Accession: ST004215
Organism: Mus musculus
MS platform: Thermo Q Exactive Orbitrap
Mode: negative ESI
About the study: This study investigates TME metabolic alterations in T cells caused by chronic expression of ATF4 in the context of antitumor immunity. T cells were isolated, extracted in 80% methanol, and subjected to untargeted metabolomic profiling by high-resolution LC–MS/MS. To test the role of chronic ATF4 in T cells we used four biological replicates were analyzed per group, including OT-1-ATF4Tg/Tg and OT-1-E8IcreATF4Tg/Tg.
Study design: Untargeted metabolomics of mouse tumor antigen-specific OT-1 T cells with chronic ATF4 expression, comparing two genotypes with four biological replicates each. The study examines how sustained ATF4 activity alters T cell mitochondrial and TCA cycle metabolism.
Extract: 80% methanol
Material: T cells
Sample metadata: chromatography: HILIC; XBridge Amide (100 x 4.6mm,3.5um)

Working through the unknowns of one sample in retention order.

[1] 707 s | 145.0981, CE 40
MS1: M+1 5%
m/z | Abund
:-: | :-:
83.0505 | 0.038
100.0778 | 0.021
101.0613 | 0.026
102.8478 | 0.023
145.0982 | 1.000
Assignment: Neutral losses: CH3NO to 100.0778. C6H13N2O2-; most likely C6H14N2O2 as [M-H]-. No structure assigned. Confidence 0.72.

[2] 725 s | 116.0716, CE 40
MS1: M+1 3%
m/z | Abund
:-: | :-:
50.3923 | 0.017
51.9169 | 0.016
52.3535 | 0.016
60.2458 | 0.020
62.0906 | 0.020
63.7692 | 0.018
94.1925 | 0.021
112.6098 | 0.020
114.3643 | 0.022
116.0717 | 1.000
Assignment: The ion is C5H10NO2-. A better scan would help confirm this.

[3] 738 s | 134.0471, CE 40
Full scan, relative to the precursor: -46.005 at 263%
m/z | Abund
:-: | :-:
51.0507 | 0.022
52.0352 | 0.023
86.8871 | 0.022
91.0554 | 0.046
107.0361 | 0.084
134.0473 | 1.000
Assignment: Neutral losses: HCN to 107.0361. The ion is C5H4N5-.

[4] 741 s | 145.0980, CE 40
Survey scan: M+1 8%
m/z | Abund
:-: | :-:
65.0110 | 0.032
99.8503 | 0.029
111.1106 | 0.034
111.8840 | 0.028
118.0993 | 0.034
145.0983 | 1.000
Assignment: Tentative composition C6H13N2O2-.

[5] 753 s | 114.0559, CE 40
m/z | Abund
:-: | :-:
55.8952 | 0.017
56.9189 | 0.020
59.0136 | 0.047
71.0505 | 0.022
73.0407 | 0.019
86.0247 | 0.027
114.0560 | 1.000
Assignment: Neutral losses: C2H4 to 86.0247, HNCO to 71.0505. C5H8NO2-; most likely C5H9NO2 as [M-H]-. No structure assigned. Confidence 0.84.
Chance of each structure for C5H9NO2 [M-H]-: 0.05 Proline, O=C(O)C1CCCN1; 0.03 3-methyl-2-oxobutanamide, CC(C)C(=O)C(N)=O; 0.03 CC1(C)C(=O)NC1O (in silico); 0.89 other

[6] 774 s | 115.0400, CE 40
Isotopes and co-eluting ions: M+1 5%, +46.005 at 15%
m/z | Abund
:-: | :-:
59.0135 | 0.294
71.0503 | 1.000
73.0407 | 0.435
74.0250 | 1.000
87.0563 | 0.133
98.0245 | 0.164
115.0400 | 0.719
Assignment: Neutral losses: CO2 to 71.0503. C5H7O3-; most likely C5H8O3 as [M-H]-. No structure assigned.

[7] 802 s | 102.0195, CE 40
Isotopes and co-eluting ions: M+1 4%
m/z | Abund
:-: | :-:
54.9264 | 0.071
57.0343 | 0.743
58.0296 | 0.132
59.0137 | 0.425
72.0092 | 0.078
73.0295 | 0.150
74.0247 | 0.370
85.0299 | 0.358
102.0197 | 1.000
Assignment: Neutral losses: CO to 74.0247, CH2O to 72.0092, HNCO to 59.0137, CO2 to 58.0296. The ion is C3H4NO3-.

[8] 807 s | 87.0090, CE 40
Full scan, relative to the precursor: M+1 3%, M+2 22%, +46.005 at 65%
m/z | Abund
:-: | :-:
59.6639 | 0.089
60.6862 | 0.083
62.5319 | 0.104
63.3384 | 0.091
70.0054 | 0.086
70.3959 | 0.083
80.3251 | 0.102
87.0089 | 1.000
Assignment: Tentative composition C3H3O3-. Another ion of the same compound would help confirm this.

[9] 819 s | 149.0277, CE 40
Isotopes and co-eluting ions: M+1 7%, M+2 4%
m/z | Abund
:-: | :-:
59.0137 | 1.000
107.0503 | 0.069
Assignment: The ion is C5H9O3S-. Confidence 0.99.

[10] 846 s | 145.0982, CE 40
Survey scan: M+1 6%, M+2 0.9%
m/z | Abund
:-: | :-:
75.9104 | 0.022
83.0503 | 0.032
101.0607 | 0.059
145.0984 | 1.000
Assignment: C6H13N2O2-; most likely C6H14N2O2 as [M-H]-. No structure assigned. Confidence 0.77.
Chance of each structure for C6H14N2O2 [M-H]-: 0.14 2-(hydrazinylmethyl)pentanoic acid, CCCC(CNN)C(=O)O; 0.86 other

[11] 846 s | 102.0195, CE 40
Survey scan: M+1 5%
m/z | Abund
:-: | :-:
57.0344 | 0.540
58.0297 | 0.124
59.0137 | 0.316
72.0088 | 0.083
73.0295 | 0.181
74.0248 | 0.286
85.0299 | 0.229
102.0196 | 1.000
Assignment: Neutral losses: CO to 74.0248, CH2O to 72.0088, HNCO to 59.0137, CO2 to 58.0297. The ion is C3H4NO3-.

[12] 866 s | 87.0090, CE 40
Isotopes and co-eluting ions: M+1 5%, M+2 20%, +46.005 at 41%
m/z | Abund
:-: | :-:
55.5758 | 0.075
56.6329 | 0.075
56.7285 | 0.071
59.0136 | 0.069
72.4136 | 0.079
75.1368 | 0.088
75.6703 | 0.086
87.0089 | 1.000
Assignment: Neutral losses: CO to 59.0136. Tentative composition C3H3O3-. Another ion of the same compound would help confirm this.

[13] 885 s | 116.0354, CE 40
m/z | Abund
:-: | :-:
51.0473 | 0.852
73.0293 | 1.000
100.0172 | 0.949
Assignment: Neutral losses: HNCO to 73.0293. Tentative composition C4H6NO3-. Confidence 0.90. The spectrum may be mixed.

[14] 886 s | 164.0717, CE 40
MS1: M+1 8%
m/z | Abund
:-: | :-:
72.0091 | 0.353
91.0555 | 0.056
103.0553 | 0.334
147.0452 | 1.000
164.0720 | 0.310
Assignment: Neutral losses: NH3 to 147.0452. [M-H]- of C9H11NO2, probably Phenylalanine, NC(Cc1ccccc1)C(=O)O. Confidence 0.74.
Chance of each structure for C9H11NO2 [M-H]-: 0.74 Phenylalanine, NC(Cc1ccccc1)C(=O)O; 0.26 other

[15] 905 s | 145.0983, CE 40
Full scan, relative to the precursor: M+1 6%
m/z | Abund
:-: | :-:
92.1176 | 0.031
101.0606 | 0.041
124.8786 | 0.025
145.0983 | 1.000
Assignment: C6H13N2O2-; most likely C6H14N2O2 as [M-H]-. No structure assigned.
